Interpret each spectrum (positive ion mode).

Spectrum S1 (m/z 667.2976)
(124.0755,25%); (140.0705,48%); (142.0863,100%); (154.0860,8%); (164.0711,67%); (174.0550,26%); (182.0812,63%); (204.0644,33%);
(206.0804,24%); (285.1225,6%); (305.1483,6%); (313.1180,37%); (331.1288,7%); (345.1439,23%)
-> Fragments with one fitting formula: 154.0860 C8H12NO2+, 142.0863 C7H12NO2+, 140.0705 C7H10NO2+, 124.0755 C7H10NO+. tR 172 s.

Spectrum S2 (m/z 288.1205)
(67.0547,6%) <C5H7+>; (71.0496,6%) <C4H7O+>; (81.0700,9%) <C6H9+>; (84.0810,10%) <C5H10N+>; (91.0543,7%) <C7H7+ (loss of C7H12NNaO4)>; (93.0702,7%) <C7H9+ (loss of C7H10NNaO4)>; (95.0854,7%) <C7H11+ (loss of C7H8NNaO4)>; (97.0648,35%) <C6H9O+ (loss of C8H10NNaO3)>;
(107.0856,7%) <C8H11+ (loss of C6H8NNaO4)>; (109.1014,7%) <C8H13+ (loss of C6H6NNaO4)>; (122.0579,6%) <C5H9NNaO+ (loss of C9H10O3)>; (135.0802,6%) <C9H11O+ (loss of C5H8NNaO3)>; (195.1381,24%) <C12H19O2+ (loss of C2NNaO2)>; (288.1201,100%) <precursor>
-> Best ion formula, uncertain: C14H19NNaO4+. This scan alone may not settle the call. Confidence 0.73. tR 172 s.
Ranked candidates for C14H19NO4 [M+Na]+: (4-nitrophenyl) octanoate, CCCCCCCC(=O)Oc1ccc([N+](=O)[O-])cc1, p=18%; CNC(=O)CC(C(=O)O)c1ccc(OC(C)C)cc1, p=4%; other, p=78%

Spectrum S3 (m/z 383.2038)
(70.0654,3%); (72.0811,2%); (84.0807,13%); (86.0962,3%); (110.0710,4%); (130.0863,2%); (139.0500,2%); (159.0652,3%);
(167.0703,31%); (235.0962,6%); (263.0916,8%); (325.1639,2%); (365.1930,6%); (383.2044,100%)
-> Mass differences fit H2O to 365.1930. Fragments with one fitting formula: 159.0652 C7H11O4+, 139.0500 C6H7N2O2+, 130.0863 C6H12NO2+, 110.0710 C5H8N3+, 86.0962 C5H12N+, 84.0807 C5H10N+, 72.0811 C4H10N+, 70.0654 C4H8N+. Often a marker: 84.0807 (lysine or pipecolate immonium); isomers are possible. Ranked ion formulas (unconfirmed): C16H27N6O5+ (87% of fragment height). tR 172 s.

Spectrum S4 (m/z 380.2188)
(70.0657,6%) <C4H8N+>; (74.0603,18%) <C3H8NO+>; (84.0809,35%) <C5H10N+>; (86.0964,25%) <C5H12N+>; (101.0709,19%) <C4H9N2O+>; (120.0805,6%) <C8H10N+>; (123.0436,7%) <C7H7O2+>; (130.0861,6%) <C6H12NO2+>;
(136.0615,8%); (187.1441,100%) <C9H19N2O2+ (loss of C10H11NO3)>; (215.1392,19%) <C10H19N2O3+ (loss of C9H11NO2)>; (234.1487,7%) <C14H20NO2+ (loss of C5H10N2O3)>; (252.1583,6%) <C14H22NO3+ (loss of C5H8N2O2)>; (363.1770,8%)
-> [M+H]+ of C19H29N3O5; a weak lead is Thr-Ile-Phe, CCC(C)C(NC(=O)C(N)C(C)O)C(=O)NC(Cc1ccccc1)C(=O)O or something close to it. Class: Polypeptides. Confidence 0.52. tR 173 s.
Ranked candidates for C19H29N3O5 [M+H]+: Thr-Ile-Phe, CCC(C)C(NC(=O)C(N)C(C)O)C(=O)NC(Cc1ccccc1)C(=O)O, p=44%; Thr-Leu-Phe, CC(C)CC(NC(=O)C(N)C(C)O)C(=O)NC(Cc1ccccc1)C(=O)O, p=7%; other, p=49%

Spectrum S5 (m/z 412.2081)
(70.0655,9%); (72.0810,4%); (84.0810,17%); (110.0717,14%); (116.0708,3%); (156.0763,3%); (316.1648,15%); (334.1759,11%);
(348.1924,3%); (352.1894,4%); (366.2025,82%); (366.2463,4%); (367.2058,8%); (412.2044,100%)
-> Mass differences fit CH2O2 to 366.2025. Fragments with one fitting formula: 84.0810 C5H10N+, 70.0655 C4H8N+. Often a marker: 84.0810 (lysine or pipecolate immonium); isomers are possible. Ranked ion formulas (unconfirmed): C19H30N3O7+ (84% of fragment height). tR 173 s.

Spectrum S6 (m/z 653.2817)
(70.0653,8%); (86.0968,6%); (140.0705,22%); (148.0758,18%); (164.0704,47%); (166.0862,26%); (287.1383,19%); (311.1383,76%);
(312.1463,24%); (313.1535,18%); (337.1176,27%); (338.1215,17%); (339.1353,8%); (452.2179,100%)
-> Fragments with one fitting formula: 140.0705 C7H10NO2+, 86.0968 C5H12N+, 70.0653 C4H8N+. tR 174 s.

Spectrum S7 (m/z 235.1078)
(145.0759,2%); (147.0916,16%) <C9H11N2+ (loss of C3H4O3)>; (161.1073,5%) <C10H13N2+ (loss of C2H2O3)>; (173.0710,4%) <C10H9N2O+ (loss of C2H6O2)>; (189.1021,15%) <C11H13N2O+ (loss of CH2O2)>; (191.0814,64%) <C10H11N2O2+ (loss of C2H4O)>; (192.0849,3%); (217.0972,87%) <C12H13N2O2+ (loss of H2O)>;
(218.1007,5%); (235.1077,100%) <precursor>
-> Tentatively 4-(2-hydroxyethyl)-6,7-dimethyl-1H-quinoxaline-2,3-dione, Cc1cc2[nH]c(=O)c(=O)n(CCO)c2cc1C (C12H14N2O3, [M+H]+). Confidence 0.56. tR 174 s.
Ranked candidates for C12H14N2O3 [M+H]+: 4-(2-hydroxyethyl)-6,7-dimethyl-1H-quinoxaline-2,3-dione, Cc1cc2[nH]c(=O)c(=O)n(CCO)c2cc1C, p=56%; other, p=44%

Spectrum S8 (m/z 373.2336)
(70.0653,6%) <C4H8N+>; (84.0808,100%) <C5H10N+>; (86.0965,17%) <C5H12N+>; (118.0860,8%) <C5H12NO2+>; (130.0865,24%) <C6H12NO2+>; (140.0682,8%); (147.1130,13%) <C6H15N2O2+>; (264.1963,6%) <C16H26NO2+ (loss of C2H7NO4)>;
(285.0762,5%); (291.2068,5%) <C17H27N2O2+ (loss of CH6O4)>; (309.2174,31%) <C17H29N2O3+ (loss of CH2O2 + H2O)>; (327.2285,20%) <C17H31N2O4+ (loss of CH2O2)>; (355.2249,25%); (373.2349,24%) <precursor>
-> Likely formula C18H32N2O6 ([M+H]+, ion C18H33N2O6+). Confidence 0.73. tR 174 s.

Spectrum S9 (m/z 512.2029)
(70.0653,10%) <C4H8N+>; (140.0706,27%) <C7H10NO2+>; (148.0756,28%) <C9H10NO+>; (239.1178,12%) <C15H15N2O+>; (261.1228,6%) <C14H17N2O3+>; (267.1123,13%) <C16H15N2O2+>; (287.1387,42%) <C16H19N2O3+>; (299.1382,26%) <C17H19N2O3+>;
(309.1237,16%) <C18H17N2O3+>; (327.1336,100%) <C18H19N2O4+ (loss of C8H11NO4)>; (339.0977,14%) <C18H15N2O5+ (loss of C8H15NO3)>; (353.1135,25%) <C19H17N2O5+ (loss of C7H13NO3)>; (371.1238,16%) <C19H19N2O6+ (loss of C7H11NO2)>; (468.2145,10%) <C25H30N3O6+ (loss of CO2)>
-> Best ion formula, uncertain: C26H30N3O8+. Confidence 0.75. tR 174 s.

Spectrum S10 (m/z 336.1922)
(70.0654,4%) <C4H8N+>; (84.0810,15%) <C5H10N+>; (86.0964,3%) <C5H12N+>; (133.0317,3%); (148.0758,5%) <C9H10NO+ (loss of C8H16N2O3)>; (166.0864,10%) <C9H12NO2+ (loss of C8H14N2O2)>; (194.0812,4%) <C10H12NO3+ (loss of C7H14N2O)>; (206.1533,3%) <C13H20NO+ (loss of C4H6N2O3)>;
(208.1698,3%) <C13H22NO+ (loss of C4H4N2O3)>; (224.1650,3%) <C13H22NO2+ (loss of C4H4N2O2)>; (290.1860,46%) <C16H24N3O2+ (loss of CH2O2)>; (291.1890,3%); (318.1703,3%); (336.1906,100%) <precursor>
-> Best ion formula, uncertain: C17H26N3O4+. This scan alone may not settle the call. Confidence 0.59. tR 175 s.
Ranked candidates for C17H25N3O4 [M+H]+: Ile-Gly-Phe, CCC(C)C(N)C(=O)NCC(=O)NC(Cc1ccccc1)C(=O)O, p=32%; Leu-Gly-Phe, CC(C)CC(N)C(=O)NCC(=O)NC(Cc1ccccc1)C(=O)O, p=8%; other, p=60%

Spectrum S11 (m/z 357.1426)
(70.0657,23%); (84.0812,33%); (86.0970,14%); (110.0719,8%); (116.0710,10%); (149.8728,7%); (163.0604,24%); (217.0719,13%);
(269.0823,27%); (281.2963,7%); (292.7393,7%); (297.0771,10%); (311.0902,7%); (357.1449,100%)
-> Fragments with one fitting formula: 116.0710 C5H10NO2+, 86.0970 C5H12N+, 84.0812 C5H10N+, 70.0657 C4H8N+. Often a marker: 86.0970 (leucine or isoleucine immonium), 84.0812 (lysine or pipecolate immonium), 70.0657 (proline immonium); isomers are possible. Ranked ion formulas (unconfirmed): C19H21N2O5+ (60% of fragment height). tR 175 s.

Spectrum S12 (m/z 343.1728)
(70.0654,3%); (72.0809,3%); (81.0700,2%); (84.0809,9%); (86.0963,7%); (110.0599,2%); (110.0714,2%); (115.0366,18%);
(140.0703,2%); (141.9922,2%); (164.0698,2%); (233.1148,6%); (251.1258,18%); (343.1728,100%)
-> Fragments with one fitting formula: 140.0703 C7H10NO2+, 110.0714 C5H8N3+, 110.0599 C6H8NO+, 86.0963 C5H12N+, 84.0809 C5H10N+, 81.0700 C6H9+, 72.0809 C4H10N+, 70.0654 C4H8N+. Often a marker: 86.0963 (leucine or isoleucine immonium), 84.0809 (lysine or pipecolate immonium), 70.0654 (proline immonium); isomers are possible. tR 175 s.

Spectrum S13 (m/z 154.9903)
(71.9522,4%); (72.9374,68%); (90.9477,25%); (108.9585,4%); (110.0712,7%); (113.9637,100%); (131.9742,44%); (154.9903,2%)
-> Likely inorganic or metal-containing ion. Confidence 0.80. tR 176 s.

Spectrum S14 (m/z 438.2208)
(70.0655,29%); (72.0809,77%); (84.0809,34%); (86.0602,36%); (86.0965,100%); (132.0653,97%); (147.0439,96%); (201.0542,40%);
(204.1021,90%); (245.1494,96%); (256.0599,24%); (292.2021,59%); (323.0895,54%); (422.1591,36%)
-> Fragments with one fitting formula: 132.0653 C5H10NO3+, 86.0965 C5H12N+, 86.0602 C4H8NO+, 84.0809 C5H10N+, 72.0809 C4H10N+, 70.0655 C4H8N+. Often a marker: 86.0965 (leucine or isoleucine immonium), 84.0809 (lysine or pipecolate immonium), 70.0655 (proline immonium); isomers are possible. tR 177 s.

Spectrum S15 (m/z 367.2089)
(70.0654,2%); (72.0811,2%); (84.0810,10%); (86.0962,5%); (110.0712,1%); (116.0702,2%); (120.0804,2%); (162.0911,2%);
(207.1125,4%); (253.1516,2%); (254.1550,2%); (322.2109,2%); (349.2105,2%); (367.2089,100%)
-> Fragments with one fitting formula: 120.0804 C8H10N+, 116.0702 C5H10NO2+, 110.0712 C5H8N3+, 86.0962 C5H12N+, 84.0810 C5H10N+, 72.0811 C4H10N+, 70.0654 C4H8N+. Often a marker: 120.0804 (phenylalanine immonium), 86.0962 (leucine or isoleucine immonium), 84.0810 (lysine or pipecolate immonium); isomers are possible. tR 178 s.

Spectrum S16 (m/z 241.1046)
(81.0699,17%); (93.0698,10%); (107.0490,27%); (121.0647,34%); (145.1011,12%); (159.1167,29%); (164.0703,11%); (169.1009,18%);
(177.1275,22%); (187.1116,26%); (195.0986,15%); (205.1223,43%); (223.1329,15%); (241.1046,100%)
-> Mass differences fit CH2O2 to 195.0986. Fragments with one fitting formula: 169.1009 C13H13+, 81.0699 C6H9+. tR 178 s.

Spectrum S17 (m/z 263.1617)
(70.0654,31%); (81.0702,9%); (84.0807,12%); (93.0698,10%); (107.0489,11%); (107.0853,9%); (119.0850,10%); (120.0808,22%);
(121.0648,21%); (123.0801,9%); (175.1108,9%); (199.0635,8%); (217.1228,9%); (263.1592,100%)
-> Fragments with one fitting formula: 123.0801 C8H11O+, 119.0850 C9H11+, 107.0853 C8H11+, 93.0698 C7H9+, 84.0807 C5H10N+, 81.0702 C6H9+, 70.0654 C4H8N+. Often a marker: 84.0807 (lysine or pipecolate immonium), 70.0654 (proline immonium); isomers are possible. tR 179 s.

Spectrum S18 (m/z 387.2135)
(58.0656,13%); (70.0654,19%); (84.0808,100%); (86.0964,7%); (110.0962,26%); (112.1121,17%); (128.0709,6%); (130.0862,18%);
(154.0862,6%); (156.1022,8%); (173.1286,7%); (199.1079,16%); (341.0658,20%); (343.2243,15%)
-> Mass differences fit CO2 to 343.2243. Fragments with one fitting formula: 173.1286 C8H17N2O2+, 156.1022 C8H14NO2+, 154.0862 C8H12NO2+, 130.0862 C6H12NO2+, 128.0709 C6H10NO2+, 112.1121 C7H14N+, 110.0962 C7H12N+, 86.0964 C5H12N+, 84.0808 C5H10N+, 70.0654 C4H8N+, 58.0656 C3H8N+. Often a marker: 84.0808 (lysine or pipecolate immonium), 70.0654 (proline immonium); isomers are possible. Ranked ion formulas (unconfirmed): C19H27N6O3+ (85% of fragment height). tR 180 s.

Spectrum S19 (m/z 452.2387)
(84.0808,3%); (86.0965,24%) <C5H12N+>; (100.0756,39%) <C5H10NO+>; (146.0811,100%) <C6H12NO3+>; (147.0845,3%); (156.0654,4%) <C7H10NO3+>; (173.0922,3%); (213.1587,4%);
(241.1552,4%) <C12H21N2O3+>; (259.1648,43%) <C12H23N2O4+ (loss of C10H11NO3)>; (260.1683,4%); (287.1590,4%) <C13H23N2O5+ (loss of C9H11NO2)>
-> Likely formula C22H33N3O7 ([M+H]+, ion C22H34N3O7+). Confidence 0.90. tR 181 s.

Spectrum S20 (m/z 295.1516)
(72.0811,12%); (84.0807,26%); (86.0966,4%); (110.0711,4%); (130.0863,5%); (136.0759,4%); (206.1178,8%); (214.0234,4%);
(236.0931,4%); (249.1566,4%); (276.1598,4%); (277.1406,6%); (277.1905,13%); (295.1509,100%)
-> Mass differences fit H2O to 277.1406. Fragments with one fitting formula: 136.0759 C8H10NO+, 130.0863 C6H12NO2+, 110.0711 C5H8N3+, 86.0966 C5H12N+, 84.0807 C5H10N+, 72.0811 C4H10N+. Often a marker: 110.0711 (histidine immonium), 86.0966 (leucine or isoleucine immonium), 84.0807 (lysine or pipecolate immonium); isomers are possible. tR 182 s.

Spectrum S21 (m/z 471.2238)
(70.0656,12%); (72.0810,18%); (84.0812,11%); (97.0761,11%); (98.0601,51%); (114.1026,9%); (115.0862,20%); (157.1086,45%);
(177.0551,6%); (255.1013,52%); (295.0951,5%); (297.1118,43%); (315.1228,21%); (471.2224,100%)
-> Fragments with one fitting formula: 115.0862 C5H11N2O+, 114.1026 C5H12N3+, 98.0601 C5H8NO+, 97.0761 C5H9N2+, 84.0812 C5H10N+, 72.0810 C4H10N+, 70.0656 C4H8N+. Often a marker: 84.0812 (lysine or pipecolate immonium), 70.0656 (proline immonium); isomers are possible. tR 182 s.

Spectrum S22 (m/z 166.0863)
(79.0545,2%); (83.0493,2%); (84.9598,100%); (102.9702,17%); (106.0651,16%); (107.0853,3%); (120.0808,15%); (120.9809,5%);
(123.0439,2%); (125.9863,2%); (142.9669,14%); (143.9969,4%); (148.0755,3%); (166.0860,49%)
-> Ion formula C9H12NO2+; adduct and structure open. Much of the strong signal is not assigned to this ion. tR 183 s.

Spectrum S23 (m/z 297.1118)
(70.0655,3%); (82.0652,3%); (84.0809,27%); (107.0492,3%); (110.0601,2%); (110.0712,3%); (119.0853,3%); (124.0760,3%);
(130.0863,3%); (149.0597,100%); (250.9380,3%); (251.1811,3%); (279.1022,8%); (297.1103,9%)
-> Possibly a dimer of the ion at 149.0597. Fragments with one fitting formula: 84.0809 C5H10N+. Often a marker: 84.0809 (lysine or pipecolate immonium); isomers are possible. tR 183 s.

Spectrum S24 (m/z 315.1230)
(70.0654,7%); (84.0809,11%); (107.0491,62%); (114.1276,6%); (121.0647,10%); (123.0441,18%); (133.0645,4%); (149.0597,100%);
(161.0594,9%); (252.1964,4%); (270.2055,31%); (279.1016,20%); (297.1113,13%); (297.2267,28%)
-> Mass differences fit 2 H2O to 279.1016. Fragments with one fitting formula: 123.0441 C7H7O2+, 121.0647 C8H9O+, 114.1276 C7H16N+, 107.0491 C7H7O+, 84.0809 C5H10N+, 70.0654 C4H8N+. tR 183 s.

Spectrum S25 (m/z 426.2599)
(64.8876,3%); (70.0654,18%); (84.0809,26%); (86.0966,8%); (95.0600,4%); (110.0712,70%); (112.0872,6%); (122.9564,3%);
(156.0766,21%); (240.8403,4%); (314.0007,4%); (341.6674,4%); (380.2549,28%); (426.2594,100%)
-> Mass differences fit CH2O2 to 380.2549. Ranked ion formulas (unconfirmed): C21H36N3O6+ (78% of fragment height). If right, neutral C21H35N3O6, [M+H]+. Assuming C21H36N3O6+: assigned ions: 380.2549 C20H34N3O4+, 156.0766 C6H10N3O2+, 112.0872 C5H10N3+, 110.0712 C5H8N3+, 95.0600 C5H7N2+, 86.0966 C5H12N+, 84.0809 C5H10N+, 70.0654 C4H8N+. tR 183 s.

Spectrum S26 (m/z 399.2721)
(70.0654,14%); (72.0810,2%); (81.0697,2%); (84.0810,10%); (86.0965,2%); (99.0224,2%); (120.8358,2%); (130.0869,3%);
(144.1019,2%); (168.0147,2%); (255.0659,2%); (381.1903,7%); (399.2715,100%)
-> Fragments with one fitting formula: 144.1019 C7H14NO2+, 86.0965 C5H12N+, 84.0810 C5H10N+, 81.0697 C6H9+, 72.0810 C4H10N+, 70.0654 C4H8N+. Often a marker: 86.0965 (leucine or isoleucine immonium), 84.0810 (lysine or pipecolate immonium), 70.0654 (proline immonium); isomers are possible. tR 184 s.

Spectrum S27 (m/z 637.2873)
(140.0706,42%) <C7H10NO2+>; (148.0756,33%) <C9H10NO+>; (164.0706,59%) <C9H10NO2+>; (166.0862,56%) <C9H12NO2+>; (287.1387,30%) <C16H19N2O3+>; (305.1491,21%) <C16H21N2O4+>; (307.1641,18%) <C16H23N2O4+>; (311.1386,99%) <C18H19N2O3+>;
(312.1449,29%); (313.1540,33%) <C18H21N2O3+>; (337.1182,26%) <C19H17N2O4+>; (452.2175,100%) <C25H30N3O5+ (loss of C8H11NO4)>; (453.2217,15%); (478.1987,17%)
-> Best ion formula, uncertain: C33H41N4O9+. Confidence 0.74. tR 184 s.

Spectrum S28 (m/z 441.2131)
(55.0546,4%) <C4H7+>; (70.0654,7%) <C4H8N+>; (72.0810,9%) <C4H10N+>; (97.0760,26%) <C5H9N2+>; (98.0600,59%) <C5H8NO+>; (114.1026,11%) <C5H12N3+>; (115.0865,16%) <C5H11N2O+>; (140.0818,5%) <C6H10N3O+>;
(157.1083,20%) <C6H13N4O+>; (225.0910,43%) <C15H13O2+>; (267.1011,21%) <C17H15O3+ (loss of C6H14N4O2)>; (285.1117,18%) <C17H17O4+ (loss of C6H12N4O)>; (424.1862,5%) <C23H26N3O5+ (loss of NH3)>; (441.2120,100%) <precursor>
-> Likely formula C23H28N4O5 ([M+H]+, ion C23H29N4O5+). Confidence 0.77. tR 184 s.
Ranked candidates for C23H28N4O5 [M+H]+: N=C(N)NCCCCNC(=O)C1c2cc(CCC(=O)O)ccc2OC1c1ccc(O)cc1 (in silico), p=13%; N=C(N)NCCCCNC(=O)C1C(c2ccc(O)cc2)C(C(=O)O)C1c1ccc(O)cc1 (in silico), p=3%; other, p=84%

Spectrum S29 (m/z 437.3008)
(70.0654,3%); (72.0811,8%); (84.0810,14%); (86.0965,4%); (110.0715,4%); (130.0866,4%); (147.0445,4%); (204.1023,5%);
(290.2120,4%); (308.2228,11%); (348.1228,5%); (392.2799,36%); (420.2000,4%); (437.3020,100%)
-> Mass differences fit CH3NO to 392.2799. Ranked ion formulas (unconfirmed): C24H41N2O5+ (70% of fragment height). Assuming C24H41N2O5+: peaks explained: 392.2799 C23H38NO4+, 308.2228 C18H30NO3+, 290.2120 C18H28NO2+, 204.1023 C12H14NO2+, 147.0445 C9H7O2+, 130.0866 C6H12NO2+, 86.0965 C5H12N+, 84.0810 C5H10N+, 72.0811 C4H10N+, 70.0654 C4H8N+. tR 185 s.

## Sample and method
Organism: Mus musculus
Mass spectrometer: Q Exactive
Study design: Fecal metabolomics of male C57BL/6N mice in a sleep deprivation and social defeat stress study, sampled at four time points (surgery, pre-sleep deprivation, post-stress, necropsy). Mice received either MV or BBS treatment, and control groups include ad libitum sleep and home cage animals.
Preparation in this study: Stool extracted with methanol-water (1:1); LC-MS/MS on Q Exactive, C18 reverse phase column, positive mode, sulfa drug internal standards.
This injection: treatment: MV; time: pre sleep deprivation; method: C18 reverse phase, positive mode, Q Exactive; material: stool; sleep: ad libitum; latitude and longitude as deposited: 42.06 N, 87.67 W; extract: methanol-water (1:1); strain: C57BL/6N
Study: ONR Primary - Stool
